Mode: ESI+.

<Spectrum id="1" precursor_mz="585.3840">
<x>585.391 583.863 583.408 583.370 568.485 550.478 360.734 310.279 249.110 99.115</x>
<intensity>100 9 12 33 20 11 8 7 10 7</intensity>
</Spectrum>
Small ions: 99.115 C7H15+. tR 7.8 min.

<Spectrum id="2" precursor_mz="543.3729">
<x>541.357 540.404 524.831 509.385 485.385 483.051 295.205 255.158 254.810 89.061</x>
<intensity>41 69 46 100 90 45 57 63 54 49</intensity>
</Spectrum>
Precursor loses H2S to 509.385. Small ions: 89.061 C4H9O2+. Possible markers: 89.061 (polyethylene glycol unit). tR 7.9 min.

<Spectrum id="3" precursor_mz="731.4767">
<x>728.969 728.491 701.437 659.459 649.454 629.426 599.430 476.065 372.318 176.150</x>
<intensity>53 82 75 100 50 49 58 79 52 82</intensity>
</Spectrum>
Precursor loses C5H8O4 to 599.430. tR 7.9 min.

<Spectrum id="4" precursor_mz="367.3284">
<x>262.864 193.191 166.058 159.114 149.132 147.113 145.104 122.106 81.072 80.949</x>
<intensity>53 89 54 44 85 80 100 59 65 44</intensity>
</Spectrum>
Small ions: 81.072 C6H9+. tR 8.0 min.

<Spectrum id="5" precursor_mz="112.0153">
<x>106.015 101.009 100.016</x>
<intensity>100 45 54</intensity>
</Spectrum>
Tentative composition CH7NO3P+. Much of the strong signal is not assigned to this ion. tR 8.4 min.

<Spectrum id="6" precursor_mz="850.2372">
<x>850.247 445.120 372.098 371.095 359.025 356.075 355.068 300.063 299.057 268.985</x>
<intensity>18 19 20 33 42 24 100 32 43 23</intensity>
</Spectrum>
Likely siloxane background ion. A better scan would help confirm this. tR 9.4 min.

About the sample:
Species: Homo sapiens
Acquired on: maXis
Clinical group: healthy
Method: C18 reverse phase, ESI positive, maXis
Extract: ethanol-water 1:1
Material: facial skin swab
Project: Shiseido skin samples
Tags: skin, beauty products
